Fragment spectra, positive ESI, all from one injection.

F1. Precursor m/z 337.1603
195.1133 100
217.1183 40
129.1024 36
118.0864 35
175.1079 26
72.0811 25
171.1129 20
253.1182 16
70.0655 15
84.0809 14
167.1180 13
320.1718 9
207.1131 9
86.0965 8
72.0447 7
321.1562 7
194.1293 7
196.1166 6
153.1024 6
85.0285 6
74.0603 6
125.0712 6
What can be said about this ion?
Tentative composition C13H25N2O8+. tR 0.4 min.
Fragment ions: 70.0655 = C4H8N+ | 72.0447 = C3H6NO+ | 72.0811 = C4H10N+ | 74.0603 = C3H8NO+ | 84.0809 = C5H10N+ | 85.0285 = C4H5O2+ | 86.0965 = C5H12N+ | 118.0864 = C5H12NO2+ | 125.0712 = C6H9N2O+ | 129.1024 = C6H13N2O+ | 153.1024 = C8H13N2O+ (C5H12O7 lost) | 167.1180 = C9H15N2O+ (C4H10O7 lost) | 171.1129 = C8H15N2O2+ (C5H10O6 lost) | 175.1079 = C7H15N2O3+ (C6H10O5 lost) | 195.1133 = C10H15N2O2+ (C3H10O6 lost) | 207.1131 = C11H15N2O2+ (C2H10O6 lost) | 217.1183 = C9H17N2O4+ (C4H8O4 lost) | 253.1182 = C12H17N2O4+ (CH8O4 lost)

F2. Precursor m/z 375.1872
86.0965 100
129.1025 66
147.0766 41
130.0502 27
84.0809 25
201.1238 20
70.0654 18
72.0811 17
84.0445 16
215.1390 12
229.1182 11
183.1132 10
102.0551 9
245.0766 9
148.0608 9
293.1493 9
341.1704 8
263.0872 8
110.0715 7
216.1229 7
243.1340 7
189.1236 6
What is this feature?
[M+H]+ of C15H26N4O7; a weak lead is Asp-Leu-Gln, CC(C)CC(NC(=O)C(N)CC(=O)O)C(=O)NC(CCC(N)=O)C(=O)O or something close to it. tR 0.4 min.
Fragment ions: 70.0654 = C4H8N+ | 72.0811 = C4H10N+ | 84.0445 = C4H6NO+ | 84.0809 = C5H10N+ | 86.0965 = C5H12N+ | 102.0551 = C4H8NO2+ | 110.0715 = C5H8N3+ | 129.1025 = C6H13N2O+ | 130.0502 = C5H8NO3+ | 147.0766 = C5H11N2O3+ | 148.0608 = C5H10NO4+ | 183.1132 = C9H15N2O2+ (C6H12N2O5 lost) | 189.1236 = C8H17N2O3+ (C7H10N2O4 lost) | 201.1238 = C9H17N2O3+ (C6H10N2O4 lost) | 215.1390 = C10H19N2O3+ (C5H8N2O4 lost) | 216.1229 = C10H18NO4+ (C5H9N3O3 lost) | 229.1182 = C10H17N2O4+ (C5H10N2O3 lost) | 243.1340 = C11H19N2O4+ (C4H8N2O3 lost) | 245.0766 = C9H13N2O6+ (C6H14N2O lost) | 263.0872 = C9H15N2O7+ (C6H12N2 lost)

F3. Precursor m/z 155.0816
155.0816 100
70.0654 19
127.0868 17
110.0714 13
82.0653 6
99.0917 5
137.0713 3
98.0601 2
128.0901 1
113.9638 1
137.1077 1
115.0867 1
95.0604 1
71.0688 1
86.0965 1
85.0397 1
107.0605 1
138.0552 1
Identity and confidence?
Likely Cyclo-prolylglycine, O=C1NCC(=O)N2CCCC12 or a close isomer (C7H10N2O2, [M+H]+). Class: Carboxylic acids and derivatives. tR 0.4 min.
Chance of each structure for C7H10N2O2 [M+H]+: Cyclo-prolylglycine, O=C1NCC(=O)N2CCCC12: 86% | none of these: 14%
Fragment ions: 70.0654 = C4H8N+ (C3H3NO2 lost) | 82.0653 = C5H8N+ (C2H3NO2 lost) | 95.0604 = C5H7N2+ (C2H4O2 lost) | 98.0601 = C5H8NO+ (C2H3NO lost) | 99.0917 = C5H11N2+ (C2O2 lost) | 127.0868 = C6H11N2O+ (CO lost) | 137.0713 = C7H9N2O+ (H2O lost) | 155.0816 = C7H11N2O2+ (precursor)

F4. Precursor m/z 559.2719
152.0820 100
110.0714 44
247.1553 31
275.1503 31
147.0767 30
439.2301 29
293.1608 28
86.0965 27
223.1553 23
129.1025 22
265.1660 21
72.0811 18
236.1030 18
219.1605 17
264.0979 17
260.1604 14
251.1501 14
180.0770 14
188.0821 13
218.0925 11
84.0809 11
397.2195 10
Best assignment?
Ion C23H39N6O10+, likely [M+H]+ of C23H38N6O10; structure open. tR 0.4 min.
Fragment ions: 72.0811 = C4H10N+ | 84.0809 = C5H10N+ | 86.0965 = C5H12N+ | 110.0714 = C5H8N3+ | 129.1025 = C6H13N2O+ | 147.0767 = C5H11N2O3+ | 152.0820 = C7H10N3O+ | 180.0770 = C8H10N3O2+ | 188.0821 = C10H10N3O+ | 218.0925 = C11H12N3O2+ | 219.1605 = C12H19N4+ | 223.1553 = C11H19N4O+ | 236.1030 = C11H14N3O3+ | 247.1553 = C13H19N4O+ | 260.1604 = C11H22N3O4+ | 264.0979 = C12H14N3O4+ | 265.1660 = C13H21N4O2+ | 275.1503 = C14H19N4O2+ | 397.2195 = C17H29N6O5+ (C6H10O5 lost)

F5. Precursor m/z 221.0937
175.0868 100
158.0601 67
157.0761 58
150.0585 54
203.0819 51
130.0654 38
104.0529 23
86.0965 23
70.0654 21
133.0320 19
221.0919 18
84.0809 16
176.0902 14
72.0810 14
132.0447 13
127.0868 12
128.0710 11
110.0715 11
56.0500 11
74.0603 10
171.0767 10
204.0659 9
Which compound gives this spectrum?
Low-mass fragments fit 157.0761 C10H9N2+, 130.0654 C9H8N+, 128.0710 C6H10NO2+, 127.0868 C6H11N2O+, 86.0965 C5H12N+, 84.0809 C5H10N+, 74.0603 C3H8NO+, 72.0810 C4H10N+, 70.0654 C4H8N+, 56.0500 C3H6N+. Commonly read as 130.0654 (indole methylene), 86.0965 (leucine or isoleucine immonium), 84.0809 (lysine or pipecolate immonium), though other structures fit. tR 0.4 min.

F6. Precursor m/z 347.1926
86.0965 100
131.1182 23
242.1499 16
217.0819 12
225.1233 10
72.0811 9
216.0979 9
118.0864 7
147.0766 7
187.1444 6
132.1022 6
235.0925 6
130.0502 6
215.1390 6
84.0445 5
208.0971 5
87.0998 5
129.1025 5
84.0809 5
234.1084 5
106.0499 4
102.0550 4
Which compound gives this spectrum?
[M+H]+ of C14H26N4O6; a weak lead is Ile-Gln-Ser, CCC(C)C(N)C(=O)NC(CCC(N)=O)C(=O)NC(CO)C(=O)O or something close to it. tR 0.4 min.
Chance of each structure for C14H26N4O6 [M+H]+: Ile-Gln-Ser, CCC(C)C(N)C(=O)NC(CCC(N)=O)C(=O)NC(CO)C(=O)O: 20% | Leu-Gln-Ser, CC(C)CC(N)C(=O)NC(CCC(N)=O)C(=O)NC(CO)C(=O)O: 12% | none of these: 68%
Fragment ions: 72.0811 = C4H10N+ | 84.0445 = C4H6NO+ | 84.0809 = C5H10N+ | 86.0965 = C5H12N+ | 106.0499 = C3H8NO3+ | 118.0864 = C5H12NO2+ | 129.1025 = C6H13N2O+ | 130.0502 = C5H8NO3+ | 131.1182 = C6H15N2O+ | 132.1022 = C6H14NO2+ | 147.0766 = C5H11N2O3+ | 187.1444 = C9H19N2O2+ (C5H8N2O4 lost) | 208.0971 = C11H14NO3+ (C3H13N3O3 lost) | 215.1390 = C10H19N2O3+ (C4H8N2O3 lost) | 216.0979 = C8H14N3O4+ (C6H13NO2 lost) | 217.0819 = C8H13N2O5+ (C6H14N2O lost) | 225.1233 = C11H17N2O3+ (C3H10N2O3 lost) | 234.1084 = C8H16N3O5+ (C6H11NO lost) | 235.0925 = C8H15N2O6+ (C6H12N2 lost) | 242.1499 = C11H20N3O3+ (C3H7NO3 lost)

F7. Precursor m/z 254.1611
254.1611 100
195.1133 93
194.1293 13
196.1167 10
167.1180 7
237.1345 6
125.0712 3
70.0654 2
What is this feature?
[M+H]+ of C11H19N5O2; a weak lead is Verpacamide A, NC(N)=NCCCC1NC(=O)C2CCCN2C1=O or something close to it. Class: Carboxylic acids and derivatives. tR 0.4 min.
Chance of each structure for C11H19N5O2 [M+H]+: Verpacamide A, NC(N)=NCCCC1NC(=O)C2CCCN2C1=O: 60% | none of these: 40%
Fragment ions: 167.1180 = C9H15N2O+ (C2H5N3O lost) | 194.1293 = C10H16N3O+ (CH4N2O lost) | 195.1133 = C10H15N2O2+ (CH5N3 lost) | 237.1345 = C11H17N4O2+ (NH3 lost) | 254.1611 = C11H20N5O2+ (precursor)

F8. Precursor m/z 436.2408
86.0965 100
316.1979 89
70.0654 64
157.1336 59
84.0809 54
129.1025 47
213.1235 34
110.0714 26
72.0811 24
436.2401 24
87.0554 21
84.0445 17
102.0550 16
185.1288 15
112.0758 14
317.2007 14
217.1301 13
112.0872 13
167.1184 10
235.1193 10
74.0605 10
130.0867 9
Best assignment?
Low-mass fragments fit 167.1184 C9H15N2O+, 157.1336 C8H17N2O+, 130.0867 C6H12NO2+, 129.1025 C6H13N2O+, 112.0872 C5H10N3+, 112.0758 C6H10NO+, 110.0714 C5H8N3+, 102.0550 C4H8NO2+, 87.0554 C3H7N2O+, 86.0965 C5H12N+, 84.0809 C5H10N+, 84.0445 C4H6NO+, 74.0605 C3H8NO+, 72.0811 C4H10N+, 70.0654 C4H8N+. Commonly read as 110.0714 (histidine immonium), 86.0965 (leucine or isoleucine immonium), 84.0809 (lysine or pipecolate immonium), though other structures fit. Candidate ion formulas, none certain: C17H34N5O8+ 0.12. tR 0.4 min.

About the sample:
Organism or sample type: Lactobacillus gasseri
Acquired on: Q Exactive
Preparation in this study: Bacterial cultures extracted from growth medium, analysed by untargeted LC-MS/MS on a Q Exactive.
Run details: strain: G000014425 | Lactobacillus gasseri MV-22
Study: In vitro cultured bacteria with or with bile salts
